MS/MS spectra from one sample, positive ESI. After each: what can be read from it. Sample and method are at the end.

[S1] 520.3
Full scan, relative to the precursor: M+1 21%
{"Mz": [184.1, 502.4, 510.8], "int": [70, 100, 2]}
Tentative composition C26H51NO7P+. A better scan would help confirm this. tR 5222 s. Collision energy 35.

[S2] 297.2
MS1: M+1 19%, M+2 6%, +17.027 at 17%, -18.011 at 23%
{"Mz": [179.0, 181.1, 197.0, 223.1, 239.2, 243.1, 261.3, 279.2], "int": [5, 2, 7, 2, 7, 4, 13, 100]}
Tentative composition C18H33O3+. A better scan would help confirm this. tR 5107 s. Collision energy 35.

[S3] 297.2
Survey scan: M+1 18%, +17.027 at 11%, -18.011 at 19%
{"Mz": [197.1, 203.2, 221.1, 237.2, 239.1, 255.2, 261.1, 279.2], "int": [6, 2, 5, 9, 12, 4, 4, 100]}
Ion formula C18H33O3+; adduct and structure open. A better scan would help confirm this. tR 5475 s. Collision energy 35.

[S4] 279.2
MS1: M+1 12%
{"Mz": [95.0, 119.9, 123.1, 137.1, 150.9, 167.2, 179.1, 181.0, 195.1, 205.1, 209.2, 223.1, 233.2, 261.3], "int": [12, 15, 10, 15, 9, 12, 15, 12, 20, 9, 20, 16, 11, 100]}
Tentative composition C18H31O2+. Another ion of the same compound would help confirm this. tR 5251 s. Collision energy 35.

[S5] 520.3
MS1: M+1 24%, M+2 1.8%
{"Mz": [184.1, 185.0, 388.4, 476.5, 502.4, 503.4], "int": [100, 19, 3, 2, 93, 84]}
Tentative composition C26H51NO7P+. tR 5127 s. Collision energy 35.

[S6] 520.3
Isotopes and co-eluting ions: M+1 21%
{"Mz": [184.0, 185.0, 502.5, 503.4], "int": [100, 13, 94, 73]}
Tentative composition C26H51NO7P+. A better scan would help confirm this. tR 5226 s. Collision energy 35.

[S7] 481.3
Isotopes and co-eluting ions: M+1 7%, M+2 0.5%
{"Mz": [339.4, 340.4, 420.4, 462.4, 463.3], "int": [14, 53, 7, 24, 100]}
Tentative composition C23H47NO7P+. What was isolated is the M+1 isotope of that ion. tR 5288 s. Collision energy 35.

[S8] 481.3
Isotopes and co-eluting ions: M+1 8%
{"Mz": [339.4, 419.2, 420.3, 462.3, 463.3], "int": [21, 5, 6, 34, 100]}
Tentatively the lipid LPE 18:1 (C23H46NO7P, [M+H]+). What was isolated is the M+1 isotope of that ion. (p = 0.63). tR 5287 s. Collision energy 35.

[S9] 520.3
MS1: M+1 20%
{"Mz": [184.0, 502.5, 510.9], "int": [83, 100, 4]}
Tentative composition C26H51NO7P+. A better scan would help confirm this. tR 5224 s. Collision energy 35.

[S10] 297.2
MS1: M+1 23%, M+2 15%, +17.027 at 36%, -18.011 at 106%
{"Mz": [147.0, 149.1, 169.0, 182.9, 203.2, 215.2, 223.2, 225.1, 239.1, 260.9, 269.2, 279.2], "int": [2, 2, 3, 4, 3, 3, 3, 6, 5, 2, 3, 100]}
Tentative composition C18H33O3+. A better scan would help confirm this. tR 5253 s. Collision energy 35.

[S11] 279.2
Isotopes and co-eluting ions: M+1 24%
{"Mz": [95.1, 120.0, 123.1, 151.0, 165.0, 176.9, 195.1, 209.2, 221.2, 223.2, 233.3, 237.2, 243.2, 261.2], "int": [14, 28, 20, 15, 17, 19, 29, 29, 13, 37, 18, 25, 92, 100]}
Tentative composition C18H31O2+. Another ion of the same compound would help confirm this. tR 5223 s. Collision energy 35.

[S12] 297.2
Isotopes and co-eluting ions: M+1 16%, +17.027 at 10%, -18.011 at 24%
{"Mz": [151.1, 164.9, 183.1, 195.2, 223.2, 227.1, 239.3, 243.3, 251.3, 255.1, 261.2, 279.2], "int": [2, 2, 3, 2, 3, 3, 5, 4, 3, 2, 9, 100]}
Tentative composition C18H33O3+. A better scan would help confirm this. tR 5109 s. Collision energy 35.

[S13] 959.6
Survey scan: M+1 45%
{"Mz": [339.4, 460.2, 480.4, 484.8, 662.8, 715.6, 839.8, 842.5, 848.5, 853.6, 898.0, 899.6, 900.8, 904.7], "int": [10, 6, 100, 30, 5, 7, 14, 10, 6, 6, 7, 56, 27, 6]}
Tentatively the lipid LPE 18:1 (C23H46NO7P, [2M+H]+). Another ion of the same compound would help confirm this. (p = 0.63). tR 5281 s. Collision energy 35.

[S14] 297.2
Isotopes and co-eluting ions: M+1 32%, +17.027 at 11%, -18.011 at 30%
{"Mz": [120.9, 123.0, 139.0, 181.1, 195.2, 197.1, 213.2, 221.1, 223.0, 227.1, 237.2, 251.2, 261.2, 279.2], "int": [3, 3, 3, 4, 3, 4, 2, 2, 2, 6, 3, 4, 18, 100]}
Tentative composition C18H33O3+. A better scan would help confirm this. tR 5106 s. Collision energy 35.

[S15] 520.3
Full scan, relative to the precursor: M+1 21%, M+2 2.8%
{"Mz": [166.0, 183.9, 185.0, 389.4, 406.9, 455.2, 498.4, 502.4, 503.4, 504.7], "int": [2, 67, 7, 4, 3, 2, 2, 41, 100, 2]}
Tentative composition C26H51NO7P+. A better scan would help confirm this. tR 5227 s. Collision energy 35.

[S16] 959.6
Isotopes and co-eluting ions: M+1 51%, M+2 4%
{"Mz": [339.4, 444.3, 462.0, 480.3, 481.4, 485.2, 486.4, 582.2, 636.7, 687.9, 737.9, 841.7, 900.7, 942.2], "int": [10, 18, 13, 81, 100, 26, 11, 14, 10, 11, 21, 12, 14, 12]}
Tentatively the lipid LPE 18:1 (C23H46NO7P, [2M+H]+). Another ion of the same compound would help confirm this. (p = 0.56). tR 5286 s. Collision energy 35.

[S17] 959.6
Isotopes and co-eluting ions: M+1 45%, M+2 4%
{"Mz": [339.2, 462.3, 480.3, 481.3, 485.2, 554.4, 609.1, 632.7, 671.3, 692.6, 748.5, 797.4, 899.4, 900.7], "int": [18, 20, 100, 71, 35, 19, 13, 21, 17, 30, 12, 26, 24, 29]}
Tentatively the lipid LPE 18:1 (C23H46NO7P, [2M+H]+). Another ion of the same compound would help confirm this. (p = 0.57). tR 5283 s. Collision energy 35.

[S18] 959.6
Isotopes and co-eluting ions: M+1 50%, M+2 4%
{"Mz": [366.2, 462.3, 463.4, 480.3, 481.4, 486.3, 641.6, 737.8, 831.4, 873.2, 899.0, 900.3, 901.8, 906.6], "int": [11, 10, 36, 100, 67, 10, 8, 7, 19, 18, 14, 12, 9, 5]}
Tentatively the lipid LPE 18:1 (C23H46NO7P, [2M+H]+). Another ion of the same compound would help confirm this. (p = 0.62). tR 5288 s. Collision energy 35.

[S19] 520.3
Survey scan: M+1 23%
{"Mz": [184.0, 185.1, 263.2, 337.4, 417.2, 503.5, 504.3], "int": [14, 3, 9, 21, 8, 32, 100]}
Tentative composition C26H51NO7P+. A better scan would help confirm this. tR 5215 s. Collision energy 35.

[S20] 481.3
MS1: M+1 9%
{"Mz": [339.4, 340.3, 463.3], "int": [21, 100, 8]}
Tentative composition C23H47NO7P+. What was isolated is the M+1 isotope of that ion. tR 5168 s. Collision energy 35.

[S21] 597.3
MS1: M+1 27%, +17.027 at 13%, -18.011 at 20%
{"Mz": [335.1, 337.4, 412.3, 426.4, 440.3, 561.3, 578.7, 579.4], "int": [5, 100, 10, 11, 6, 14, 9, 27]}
Tentative composition C27H50O12P+. A better scan would help confirm this. tR 5499 s. Collision energy 35.

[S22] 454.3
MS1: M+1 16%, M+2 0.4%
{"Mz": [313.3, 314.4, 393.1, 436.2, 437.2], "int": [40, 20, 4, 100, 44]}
Tentative composition C21H45NO7P+. tR 5160 s. Collision energy 35.

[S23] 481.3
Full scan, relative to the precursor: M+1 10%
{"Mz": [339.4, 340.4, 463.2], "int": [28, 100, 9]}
Tentative composition C23H47NO7P+. What was isolated is the M+1 isotope of that ion. tR 5171 s. Collision energy 35.

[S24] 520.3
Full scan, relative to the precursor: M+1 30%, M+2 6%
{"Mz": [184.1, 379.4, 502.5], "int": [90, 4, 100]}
Tentative composition C26H51NO7P+. tR 5251 s. Collision energy 35.

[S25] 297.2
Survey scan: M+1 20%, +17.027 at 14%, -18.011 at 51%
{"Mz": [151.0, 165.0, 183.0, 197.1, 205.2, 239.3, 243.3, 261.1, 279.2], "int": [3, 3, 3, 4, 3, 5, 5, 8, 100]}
Tentative composition C18H33O3+. A better scan would help confirm this. tR 5058 s. Collision energy 35.

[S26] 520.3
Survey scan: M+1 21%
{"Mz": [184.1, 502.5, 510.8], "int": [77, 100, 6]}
Tentative composition C26H51NO7P+. tR 5226 s. Collision energy 35.

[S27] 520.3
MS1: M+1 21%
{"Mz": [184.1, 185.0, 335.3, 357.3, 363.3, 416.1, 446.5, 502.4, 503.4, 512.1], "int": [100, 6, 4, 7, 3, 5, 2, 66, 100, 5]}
Tentative composition C26H51NO7P+. A better scan would help confirm this. tR 5229 s. Collision energy 35.

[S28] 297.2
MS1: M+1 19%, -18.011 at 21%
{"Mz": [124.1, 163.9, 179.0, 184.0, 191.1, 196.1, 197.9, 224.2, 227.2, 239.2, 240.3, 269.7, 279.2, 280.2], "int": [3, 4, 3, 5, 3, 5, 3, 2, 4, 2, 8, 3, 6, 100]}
Tentative composition C18H33O3+. A better scan would help confirm this. tR 5076 s. Collision energy 35.

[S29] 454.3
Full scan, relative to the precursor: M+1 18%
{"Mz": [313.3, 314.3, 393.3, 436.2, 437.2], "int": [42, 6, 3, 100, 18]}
Tentative composition C21H45NO7P+. tR 5133 s. Collision energy 35.

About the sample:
Listed for the study as a whole: food metagenome, blank sample
Instrument: LTQ-FT (Thermo Fisher Scientific)
Sample: food: Natto; organism: food metagenome
Project: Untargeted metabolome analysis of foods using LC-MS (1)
